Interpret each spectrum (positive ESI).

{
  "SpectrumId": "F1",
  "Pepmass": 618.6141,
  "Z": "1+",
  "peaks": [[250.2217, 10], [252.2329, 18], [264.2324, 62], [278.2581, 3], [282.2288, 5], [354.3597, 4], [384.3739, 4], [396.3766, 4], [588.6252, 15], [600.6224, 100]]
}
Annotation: Composition C41H80NO2+; not identified further. A better scan would help confirm this. RT 59.6 min.

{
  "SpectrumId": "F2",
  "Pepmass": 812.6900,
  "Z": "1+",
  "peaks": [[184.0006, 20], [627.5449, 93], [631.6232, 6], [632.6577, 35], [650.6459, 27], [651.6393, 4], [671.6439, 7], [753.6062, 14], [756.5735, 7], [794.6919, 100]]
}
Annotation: Best ion formula, uncertain: C48H94NO8+. RT 58.2 min.

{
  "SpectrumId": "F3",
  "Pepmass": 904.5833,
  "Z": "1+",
  "peaks": [[184.0295, 100], [592.6292, 10], [605.6478, 26], [644.6237, 9], [768.5634, 64, "C44H81O8P+•"], [782.6553, 12], [819.5642, 13], [845.6599, 56], [886.9780, 10], [887.8240, 31]]
}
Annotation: Best ion formula, uncertain: C47H87NO13P+. RT 58.9 min.

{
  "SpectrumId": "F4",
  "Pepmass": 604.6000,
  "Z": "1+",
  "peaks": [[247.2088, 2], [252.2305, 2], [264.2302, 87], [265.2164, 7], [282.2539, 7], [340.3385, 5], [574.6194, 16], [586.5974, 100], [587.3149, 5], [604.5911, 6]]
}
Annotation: Best ion formula, uncertain: C40H78NO2+. A better scan would help confirm this. RT 58.0 min.

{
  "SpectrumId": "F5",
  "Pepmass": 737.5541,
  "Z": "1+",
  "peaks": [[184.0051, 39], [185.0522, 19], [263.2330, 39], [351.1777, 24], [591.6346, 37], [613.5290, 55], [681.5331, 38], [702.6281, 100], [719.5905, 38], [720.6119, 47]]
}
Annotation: Best ion formula, uncertain: C42H78N2O6P+. A better scan would help confirm this. RT 59.6 min.

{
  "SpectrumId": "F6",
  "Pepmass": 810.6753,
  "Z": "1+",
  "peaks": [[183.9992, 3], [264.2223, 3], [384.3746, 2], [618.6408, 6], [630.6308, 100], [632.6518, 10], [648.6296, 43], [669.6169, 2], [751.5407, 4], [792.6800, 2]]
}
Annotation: Composition C48H92NO8+; not identified further. A better scan would help confirm this. RT 57.6 min.

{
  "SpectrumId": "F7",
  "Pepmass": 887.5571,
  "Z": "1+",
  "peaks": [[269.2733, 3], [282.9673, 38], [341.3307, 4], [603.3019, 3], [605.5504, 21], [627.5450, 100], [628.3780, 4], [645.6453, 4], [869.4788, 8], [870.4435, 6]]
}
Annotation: C45H85NaO13P+; most likely C45H85O13P as [M+Na]+. No structure assigned. A better scan would help confirm this. RT 58.4 min.

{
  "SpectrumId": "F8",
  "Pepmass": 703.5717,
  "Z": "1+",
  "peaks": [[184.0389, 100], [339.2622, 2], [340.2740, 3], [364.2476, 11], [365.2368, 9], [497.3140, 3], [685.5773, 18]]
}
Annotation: Ranked ion formulas (unconfirmed): C39H80N2O6P+ 0.14. RT 58.7 min.

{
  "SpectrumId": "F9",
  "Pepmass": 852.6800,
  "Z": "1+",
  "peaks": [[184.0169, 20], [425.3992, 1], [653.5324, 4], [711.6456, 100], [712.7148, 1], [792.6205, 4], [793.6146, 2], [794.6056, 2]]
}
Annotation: Best ion formula, uncertain: C50H95NO7P+. A better scan would help confirm this. RT 58.2 min.

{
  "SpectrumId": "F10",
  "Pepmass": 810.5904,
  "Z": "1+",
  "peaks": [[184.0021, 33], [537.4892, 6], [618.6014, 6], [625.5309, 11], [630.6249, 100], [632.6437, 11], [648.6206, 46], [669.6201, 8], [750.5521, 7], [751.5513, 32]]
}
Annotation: Likely the lipid PC 38:4 (C46H84NO8P, [M+H]+). A better scan would help confirm this. RT 59.1 min.

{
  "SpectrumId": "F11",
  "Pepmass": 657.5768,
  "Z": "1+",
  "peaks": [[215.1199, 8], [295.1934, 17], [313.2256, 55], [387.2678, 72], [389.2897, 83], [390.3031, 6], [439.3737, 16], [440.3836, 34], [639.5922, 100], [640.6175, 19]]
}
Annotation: Composition C43H77O4+; not identified further. A better scan would help confirm this. Some main peaks are unassigned, so the spectrum may be mixed. RT 57.5 min.

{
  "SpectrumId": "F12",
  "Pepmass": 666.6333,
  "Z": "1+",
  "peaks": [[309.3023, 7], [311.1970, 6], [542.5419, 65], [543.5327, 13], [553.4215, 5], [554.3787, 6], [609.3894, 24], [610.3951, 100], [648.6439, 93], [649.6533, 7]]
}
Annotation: Best ion formula, uncertain: C42H84NO4+. Some main peaks are unassigned, so the spectrum may be mixed. RT 59.3 min.

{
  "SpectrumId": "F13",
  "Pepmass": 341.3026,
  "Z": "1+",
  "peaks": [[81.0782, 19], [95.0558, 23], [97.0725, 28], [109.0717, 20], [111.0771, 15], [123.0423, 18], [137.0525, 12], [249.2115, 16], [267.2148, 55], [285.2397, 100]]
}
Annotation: Best ion formula, uncertain: C21H41O3+. Some main peaks are unassigned, so the spectrum may be mixed. RT 57.2 min.

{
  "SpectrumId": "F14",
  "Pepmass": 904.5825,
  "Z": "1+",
  "peaks": [[184.0145, 100, "C7H7NO3P+"], [592.6182, 7], [605.3602, 11, "C27H58O12P+"], [763.7339, 16], [768.5944, 29, "C44H82NO9+"], [782.6748, 5], [817.5287, 5], [845.5926, 6], [886.6050, 8], [887.7562, 6]]
}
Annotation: Best ion formula, uncertain: C47H87NO13P+. Another ion of the same compound would help confirm this. RT 57.9 min.

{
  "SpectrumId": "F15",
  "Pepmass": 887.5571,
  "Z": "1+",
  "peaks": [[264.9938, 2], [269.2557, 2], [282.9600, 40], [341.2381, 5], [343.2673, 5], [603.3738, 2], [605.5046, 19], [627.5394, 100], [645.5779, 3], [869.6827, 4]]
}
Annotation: Best ion formula, uncertain: C47H84O13P+. A better scan would help confirm this. RT 59.6 min.

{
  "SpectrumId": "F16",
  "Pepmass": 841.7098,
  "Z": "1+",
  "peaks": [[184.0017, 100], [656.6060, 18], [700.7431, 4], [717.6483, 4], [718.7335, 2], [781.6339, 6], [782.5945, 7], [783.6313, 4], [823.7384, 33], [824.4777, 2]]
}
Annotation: Best ion formula, uncertain: C49H98N2O6P+. A better scan would help confirm this. RT 58.2 min.

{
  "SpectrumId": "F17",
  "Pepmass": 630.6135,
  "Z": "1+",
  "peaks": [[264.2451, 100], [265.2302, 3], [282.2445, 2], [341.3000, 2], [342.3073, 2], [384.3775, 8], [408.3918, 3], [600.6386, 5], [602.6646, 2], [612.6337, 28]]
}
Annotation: Best ion formula, uncertain: C42H80NO2+. A better scan would help confirm this. RT 57.2 min.

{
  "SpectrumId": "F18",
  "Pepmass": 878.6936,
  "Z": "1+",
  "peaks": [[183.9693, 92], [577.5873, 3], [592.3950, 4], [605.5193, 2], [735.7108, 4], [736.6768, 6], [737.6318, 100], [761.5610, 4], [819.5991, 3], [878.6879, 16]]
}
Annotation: Best ion formula, uncertain: C52H97NO7P+. A better scan would help confirm this. RT 57.9 min.

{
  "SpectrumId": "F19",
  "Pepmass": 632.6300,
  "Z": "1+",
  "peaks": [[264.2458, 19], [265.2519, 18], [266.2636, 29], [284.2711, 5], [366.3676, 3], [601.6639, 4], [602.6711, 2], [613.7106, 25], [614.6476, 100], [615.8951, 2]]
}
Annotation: Best ion formula, uncertain: C42H82NO2+. A better scan would help confirm this. Some main peaks are unassigned, so the spectrum may be mixed. RT 57.4 min.

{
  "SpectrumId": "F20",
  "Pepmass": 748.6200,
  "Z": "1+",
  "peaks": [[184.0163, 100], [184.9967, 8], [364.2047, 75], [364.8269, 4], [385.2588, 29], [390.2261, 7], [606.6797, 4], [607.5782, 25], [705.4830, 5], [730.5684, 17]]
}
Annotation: Best ion formula, uncertain: C42H87NO7P+. A better scan would help confirm this. RT 59.7 min.

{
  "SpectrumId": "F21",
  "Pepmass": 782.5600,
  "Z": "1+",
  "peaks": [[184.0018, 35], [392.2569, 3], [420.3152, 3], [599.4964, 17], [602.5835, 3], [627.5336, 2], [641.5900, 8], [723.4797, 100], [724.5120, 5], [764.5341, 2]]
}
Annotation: Best ion formula, uncertain: C42H82NNaO8P+. RT 58.8 min.

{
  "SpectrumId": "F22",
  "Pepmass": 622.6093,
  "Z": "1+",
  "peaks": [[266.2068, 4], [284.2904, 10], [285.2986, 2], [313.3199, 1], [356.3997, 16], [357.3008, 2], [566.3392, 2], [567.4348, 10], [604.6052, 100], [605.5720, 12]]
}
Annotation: Composition C40H80NO3+; not identified further. RT 58.2 min.

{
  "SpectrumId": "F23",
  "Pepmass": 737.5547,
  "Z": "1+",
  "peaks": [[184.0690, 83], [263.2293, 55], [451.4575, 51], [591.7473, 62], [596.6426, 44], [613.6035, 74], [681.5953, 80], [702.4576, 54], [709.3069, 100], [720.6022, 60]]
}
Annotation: Best ion formula, uncertain: C42H78N2O6P+. A better scan would help confirm this. Some main peaks are unassigned, so the spectrum may be mixed. RT 58.2 min.

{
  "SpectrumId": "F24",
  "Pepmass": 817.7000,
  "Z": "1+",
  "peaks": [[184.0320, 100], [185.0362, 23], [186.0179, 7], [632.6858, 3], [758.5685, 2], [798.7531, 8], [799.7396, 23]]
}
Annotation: Best ion formula, uncertain: C47H96N2O6P+. What was isolated is the M+2 isotope of that ion. RT 58.8 min.

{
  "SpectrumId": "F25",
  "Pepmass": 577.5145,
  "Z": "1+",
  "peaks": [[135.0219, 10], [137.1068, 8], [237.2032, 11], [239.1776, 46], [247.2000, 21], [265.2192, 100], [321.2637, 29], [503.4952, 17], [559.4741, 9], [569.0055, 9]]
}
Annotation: Low-mass fragments fit 137.1068 C8H13N2+. RT 58.9 min.

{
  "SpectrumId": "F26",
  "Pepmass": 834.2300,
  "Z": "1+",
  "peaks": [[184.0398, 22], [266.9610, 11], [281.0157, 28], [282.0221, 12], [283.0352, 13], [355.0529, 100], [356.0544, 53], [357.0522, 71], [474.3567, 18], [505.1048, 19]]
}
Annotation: Reads as siloxane background ion. A better scan would help confirm this. RT 58.1 min.

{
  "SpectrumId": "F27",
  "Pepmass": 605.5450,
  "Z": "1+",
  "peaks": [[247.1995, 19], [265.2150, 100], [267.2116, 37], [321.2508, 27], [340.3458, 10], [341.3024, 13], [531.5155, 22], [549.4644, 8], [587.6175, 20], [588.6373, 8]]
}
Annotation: Composition C39H73O4+; not identified further. A better scan would help confirm this. RT 59.0 min.

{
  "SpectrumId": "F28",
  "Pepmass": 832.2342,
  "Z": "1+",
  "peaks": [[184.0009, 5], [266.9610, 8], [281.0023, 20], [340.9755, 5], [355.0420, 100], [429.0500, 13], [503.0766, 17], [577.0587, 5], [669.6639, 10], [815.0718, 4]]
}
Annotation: Reads as siloxane background ion. A better scan would help confirm this. RT 58.1 min.

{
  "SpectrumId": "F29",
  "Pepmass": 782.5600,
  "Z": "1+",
  "peaks": [[183.9942, 41], [391.2796, 3], [392.2686, 7], [420.2922, 6], [599.4998, 16], [602.6871, 6], [641.5824, 13], [723.4860, 100, "C39H73NaO8P+ loss of C3H9N"], [739.5639, 5], [764.5974, 3]]
}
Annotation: Likely the lipid PC 34:1 (C42H82NO8P, [M+Na]+). A better scan would help confirm this. RT 57.6 min.

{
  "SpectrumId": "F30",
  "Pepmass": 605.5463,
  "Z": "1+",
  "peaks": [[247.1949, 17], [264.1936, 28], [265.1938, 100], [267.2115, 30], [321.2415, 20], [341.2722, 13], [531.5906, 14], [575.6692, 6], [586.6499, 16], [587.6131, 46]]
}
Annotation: Best ion formula, uncertain: C39H73O4+. A better scan would help confirm this. RT 57.8 min.

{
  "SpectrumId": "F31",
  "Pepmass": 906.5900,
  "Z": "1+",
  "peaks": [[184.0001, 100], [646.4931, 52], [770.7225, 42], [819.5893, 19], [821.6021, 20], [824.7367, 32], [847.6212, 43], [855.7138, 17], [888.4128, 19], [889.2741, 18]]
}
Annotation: Best ion formula, uncertain: C47H87NO13P+. What was isolated is the M+2 isotope of that ion. RT 59.4 min.

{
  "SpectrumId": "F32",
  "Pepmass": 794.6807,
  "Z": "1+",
  "peaks": [[183.9939, 13], [264.1987, 48], [368.3574, 2], [602.5920, 4], [614.6176, 100, "C42H80NO+"], [615.6002, 4], [616.6365, 14, "C42H82NO+"], [632.6202, 31, "C46H80+•"], [653.5516, 11], [735.5245, 6]]
}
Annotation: Likely the lipid HexCer 42:1;O2 (C48H93NO8, [M+H-H2O]+). RT 58.0 min.

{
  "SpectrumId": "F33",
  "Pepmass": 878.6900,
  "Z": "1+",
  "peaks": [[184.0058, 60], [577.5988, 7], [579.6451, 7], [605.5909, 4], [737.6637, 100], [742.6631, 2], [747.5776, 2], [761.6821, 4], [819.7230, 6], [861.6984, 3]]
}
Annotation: Best ion formula, uncertain: C52H97NO7P+. RT 59.0 min.

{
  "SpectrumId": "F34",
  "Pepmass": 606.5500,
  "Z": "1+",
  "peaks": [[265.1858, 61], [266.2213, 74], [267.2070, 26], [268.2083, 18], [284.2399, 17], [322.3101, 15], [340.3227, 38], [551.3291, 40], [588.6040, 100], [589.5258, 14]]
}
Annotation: Best ion formula, uncertain: C39H73O4+. What was isolated is the M+1 isotope of that ion. RT 59.0 min.

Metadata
Organism or sample type: Homo sapiens
MS platform: LTQ Orbitrap Velos
Preparation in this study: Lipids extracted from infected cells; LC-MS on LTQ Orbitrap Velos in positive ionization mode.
This injection: time: 0 h post-infection; dose: MOI 5; treatment: mock infection; material: cells; strain: 2B4; method: lipidomics, positive ionization, LTQ Orbitrap Velos
Dataset: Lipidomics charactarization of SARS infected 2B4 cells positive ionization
Keywords: proteomics
